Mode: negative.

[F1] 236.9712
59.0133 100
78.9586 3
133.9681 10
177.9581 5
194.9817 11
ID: Candidate ion formulas, none certain: C6H5O8S- (72% of fragment height). If right, neutral C6H6O8S, [M-H]-. Fragments with one fitting formula: 59.0133 C2H3O2-. RT 2336 s.

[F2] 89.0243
59.0133 34 C2H3O2- (CH2O lost)
60.9926 30 CHO3- (C2H4 lost)
66.9444 2
84.9647 3
89.0243 100 precursor
ID: Tentative composition C3H5O3-. Estimated probability 0.52. RT 2336 s.

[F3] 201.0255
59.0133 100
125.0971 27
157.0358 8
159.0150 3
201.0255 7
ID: Unknown. RT 2336 s.

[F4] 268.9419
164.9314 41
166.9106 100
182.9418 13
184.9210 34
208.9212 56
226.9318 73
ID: Reads as inorganic or metal-containing ion. Estimated probability 0.80. RT 2338 s.

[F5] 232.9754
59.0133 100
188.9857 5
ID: Candidate ion formulas, none certain: C7H5O7S- (86% of fragment height). Fragments with one fitting formula: 59.0133 C2H3O2-. RT 2340 s.

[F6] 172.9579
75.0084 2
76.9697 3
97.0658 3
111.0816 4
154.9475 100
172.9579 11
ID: Reads as inorganic or metal-containing ion. Estimated probability 0.80. RT 2341 s.

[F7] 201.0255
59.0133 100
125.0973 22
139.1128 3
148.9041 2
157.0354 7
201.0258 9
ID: Not annotated. RT 2344 s.

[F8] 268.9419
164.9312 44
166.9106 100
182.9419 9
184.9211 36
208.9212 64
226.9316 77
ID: Reads as inorganic or metal-containing ion. Estimated probability 0.80. RT 2346 s.

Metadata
Sample origin: Mus musculus
Acquired on: Thermo Exactive Plus Orbitrap
Sample: treatment: cystine starvation; time: 9 h; material: bone marrow-derived macrophages; genotype: wild type; method: HILIC, negative mode; chromatography: HILIC; XBridge BEH Amide (150 x 2.1mm, 2.5um)
Study: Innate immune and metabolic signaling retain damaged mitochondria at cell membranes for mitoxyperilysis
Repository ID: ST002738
